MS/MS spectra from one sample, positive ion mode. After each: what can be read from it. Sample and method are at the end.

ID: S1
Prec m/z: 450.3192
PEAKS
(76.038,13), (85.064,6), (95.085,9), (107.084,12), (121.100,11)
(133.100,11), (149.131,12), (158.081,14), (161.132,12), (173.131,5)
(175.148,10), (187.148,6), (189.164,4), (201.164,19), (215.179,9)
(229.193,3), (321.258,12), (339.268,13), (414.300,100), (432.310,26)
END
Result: Ion formula C26H44NO5+; adduct and structure open. RT = 557 s

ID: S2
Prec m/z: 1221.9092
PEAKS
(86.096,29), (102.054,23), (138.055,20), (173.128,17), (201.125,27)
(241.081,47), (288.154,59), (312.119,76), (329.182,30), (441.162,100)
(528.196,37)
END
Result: Fragments with one fitting formula: 102.054 C4H8NO2+, 86.096 C5H12N+. Commonly read as 86.096 (leucine or isoleucine immonium), though other structures fit. RT = 615 s

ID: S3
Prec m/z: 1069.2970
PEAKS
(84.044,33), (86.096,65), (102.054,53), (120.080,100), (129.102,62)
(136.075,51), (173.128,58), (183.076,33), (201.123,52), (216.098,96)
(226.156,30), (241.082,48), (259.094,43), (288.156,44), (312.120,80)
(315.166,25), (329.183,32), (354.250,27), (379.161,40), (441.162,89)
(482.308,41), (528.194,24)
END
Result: Fragments with one fitting formula: 173.128 C8H17N2O2+, 136.075 C8H10NO+, 129.102 C6H13N2O+, 120.080 C8H10N+, 102.054 C4H8NO2+, 86.096 C5H12N+, 84.044 C4H6NO+. Commonly read as 136.075 (tyrosine immonium), 120.080 (phenylalanine immonium), 86.096 (leucine or isoleucine immonium), though other structures fit. RT = 616 s

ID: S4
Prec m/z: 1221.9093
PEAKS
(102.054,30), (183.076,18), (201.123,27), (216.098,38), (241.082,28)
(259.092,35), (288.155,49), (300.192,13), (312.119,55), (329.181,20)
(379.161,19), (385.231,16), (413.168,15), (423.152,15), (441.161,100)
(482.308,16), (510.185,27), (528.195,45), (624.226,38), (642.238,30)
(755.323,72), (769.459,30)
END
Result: Fragments with one fitting formula: 102.054 C4H8NO2+. RT = 619 s

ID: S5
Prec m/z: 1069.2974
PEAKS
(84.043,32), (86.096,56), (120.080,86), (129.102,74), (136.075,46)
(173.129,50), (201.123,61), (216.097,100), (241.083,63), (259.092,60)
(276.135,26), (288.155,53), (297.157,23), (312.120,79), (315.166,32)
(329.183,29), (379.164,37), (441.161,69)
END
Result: Fragments with one fitting formula: 129.102 C6H13N2O+, 120.080 C8H10N+, 86.096 C5H12N+. Commonly read as 120.080 (phenylalanine immonium), 86.096 (leucine or isoleucine immonium), though other structures fit. RT = 631 s

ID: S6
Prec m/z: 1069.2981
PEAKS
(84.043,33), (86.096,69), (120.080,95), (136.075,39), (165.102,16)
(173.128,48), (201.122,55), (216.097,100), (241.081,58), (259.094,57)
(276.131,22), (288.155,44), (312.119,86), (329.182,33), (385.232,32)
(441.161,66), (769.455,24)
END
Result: Fragments with one fitting formula: 173.128 C8H17N2O2+, 136.075 C8H10NO+, 120.080 C8H10N+, 86.096 C5H12N+. Commonly read as 136.075 (tyrosine immonium), 120.080 (phenylalanine immonium), 86.096 (leucine or isoleucine immonium), though other structures fit. RT = 633 s

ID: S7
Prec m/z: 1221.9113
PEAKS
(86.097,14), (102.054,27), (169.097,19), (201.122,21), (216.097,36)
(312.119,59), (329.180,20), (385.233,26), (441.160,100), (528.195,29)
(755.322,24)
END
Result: Fragments with one fitting formula: 169.097 C8H13N2O2+, 102.054 C4H8NO2+. RT = 640 s

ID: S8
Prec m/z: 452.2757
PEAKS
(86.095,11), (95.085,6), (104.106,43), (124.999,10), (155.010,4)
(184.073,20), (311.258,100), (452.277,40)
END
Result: Ion formula C21H43NO7P+; adduct and structure open. RT = 648 s

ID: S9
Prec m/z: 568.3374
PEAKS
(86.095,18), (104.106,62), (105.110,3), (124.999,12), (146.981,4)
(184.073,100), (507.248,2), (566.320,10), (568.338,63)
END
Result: A weak lead: LPC 22:6, C30H50NO7P, [M+H]+. RT = 682 s.
Peak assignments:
  86.095: C5H12N+
  104.106: C5H14NO+
  124.999: C2H6O4P+
  568.338: precursor

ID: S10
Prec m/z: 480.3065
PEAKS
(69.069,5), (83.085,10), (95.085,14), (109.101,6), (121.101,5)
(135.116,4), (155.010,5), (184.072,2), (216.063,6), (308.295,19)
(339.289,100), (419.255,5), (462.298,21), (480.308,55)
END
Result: Ion formula C23H47NO7P+; adduct and structure open. A better scan would help confirm this. RT = 716 s

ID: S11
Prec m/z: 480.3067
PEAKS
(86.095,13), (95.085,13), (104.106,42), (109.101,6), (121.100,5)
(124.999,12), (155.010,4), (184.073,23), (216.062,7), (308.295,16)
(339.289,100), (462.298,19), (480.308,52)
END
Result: Ion formula C23H47NO7P+; adduct and structure open. RT = 718 s

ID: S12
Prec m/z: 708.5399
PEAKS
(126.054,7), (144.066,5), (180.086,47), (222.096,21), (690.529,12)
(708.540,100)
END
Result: Likely Bacteriohopanetetrol carbapseudopentose ether, CC(CCC(O)C(O)C(O)COC1C(N)C(O)C(O)C1(O)CO)C1CCC2(C)C1CCC1(C)C2CCC2C3(C)CCCC(C)(C)C3CCC21C or a close isomer (C41H73NO8, [M+H]+). Class: Prenol lipids. RT = 849 s.
Structure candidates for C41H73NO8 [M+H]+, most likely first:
  Bacteriohopanetetrol carbapseudopentose ether, CC(CCC(O)C(O)C(O)COC1C(N)C(O)C(O)C1(O)CO)C1CCC2(C)C1CCC1(C)C2CCC2C3(C)CCCC(C)(C)C3CCC21C, p=14%
  none of these, p=86%
Peak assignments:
  126.054: C6H8NO2+
  180.086: C6H14NO5+
  222.096: C8H16NO6+
  708.540: precursor

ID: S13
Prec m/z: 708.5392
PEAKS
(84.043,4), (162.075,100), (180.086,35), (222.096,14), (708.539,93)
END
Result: [M+H]+ of C41H73NO8; best candidate, uncertain: Bacteriohopanetetrol carbapseudopentose ether, CC(CCC(O)C(O)C(O)COC1C(N)C(O)C(O)C1(O)CO)C1CCC2(C)C1CCC1(C)C2CCC2C3(C)CCCC(C)(C)C3CCC21C. Class: Prenol lipids. RT = 863 s.
Structure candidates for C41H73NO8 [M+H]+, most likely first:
  Bacteriohopanetetrol carbapseudopentose ether, CC(CCC(O)C(O)C(O)COC1C(N)C(O)C(O)C1(O)CO)C1CCC2(C)C1CCC1(C)C2CCC2C3(C)CCCC(C)(C)C3CCC21C, p=62%
  Bacteriohopanetetrol glucosamine, CC(CCC(O)C(O)C(O)COC1OC(CO)C(O)C(O)C1N)C1CCC2(C)C1CCC1(C)C2CCC2C3(C)CCCC(C)(C)C3CCC21C, p=4%
  none of these, p=34%
Peak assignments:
  84.043: C4H6NO+
  162.075: C6H12NO4+
  180.086: C6H14NO5+
  222.096: C8H16NO6+
  708.539: precursor

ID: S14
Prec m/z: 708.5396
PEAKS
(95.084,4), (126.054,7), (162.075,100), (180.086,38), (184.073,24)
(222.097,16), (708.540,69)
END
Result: [M+H]+ of C41H73NO8; best candidate, uncertain: Bacteriohopanetetrol carbapseudopentose ether, CC(CCC(O)C(O)C(O)COC1C(N)C(O)C(O)C1(O)CO)C1CCC2(C)C1CCC1(C)C2CCC2C3(C)CCCC(C)(C)C3CCC21C. Class: Prenol lipids. A better scan would help confirm this. RT = 864 s.
Structure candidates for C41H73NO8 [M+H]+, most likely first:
  Bacteriohopanetetrol carbapseudopentose ether, CC(CCC(O)C(O)C(O)COC1C(N)C(O)C(O)C1(O)CO)C1CCC2(C)C1CCC1(C)C2CCC2C3(C)CCCC(C)(C)C3CCC21C, p=59%
  Bacteriohopanetetrol glucosamine, CC(CCC(O)C(O)C(O)COC1OC(CO)C(O)C(O)C1N)C1CCC2(C)C1CCC1(C)C2CCC2C3(C)CCCC(C)(C)C3CCC21C, p=4%
  none of these, p=37%
Peak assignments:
  95.084: C7H11+
  126.054: C6H8NO2+
  162.075: C6H12NO4+
  180.086: C6H14NO5+
  708.540: precursor

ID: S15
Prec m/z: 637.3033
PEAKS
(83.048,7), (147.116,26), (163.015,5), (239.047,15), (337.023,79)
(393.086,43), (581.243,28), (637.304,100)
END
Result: [M+H]+ of C33H50O8P2; best candidate, uncertain: CC(C)(C)c1ccc(OP2(=O)OCC3(CO2)COP(=O)(Oc2ccc(C(C)(C)C)cc2C(C)(C)C)OC3)c(C(C)(C)C)c1. A better scan would help confirm this. RT = 943 s.
Structure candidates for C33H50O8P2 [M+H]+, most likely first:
  CC(C)(C)c1ccc(OP2(=O)OCC3(CO2)COP(=O)(Oc2ccc(C(C)(C)C)cc2C(C)(C)C)OC3)c(C(C)(C)C)c1, p=60%
  none of these, p=40%
Peak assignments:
  83.048: C5H7O+
  147.116: C11H15+
  163.015: C5H8O4P+
  337.023: C18H10O5P+
  637.304: precursor

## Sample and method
Source: Mus musculus
Instrument: impact II
Preparation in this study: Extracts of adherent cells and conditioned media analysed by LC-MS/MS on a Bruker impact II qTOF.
Sample metadata: treatment: exposed to B. thailandensis; material: cells; time: 24 h post exposure; strain: LA-4
Dataset: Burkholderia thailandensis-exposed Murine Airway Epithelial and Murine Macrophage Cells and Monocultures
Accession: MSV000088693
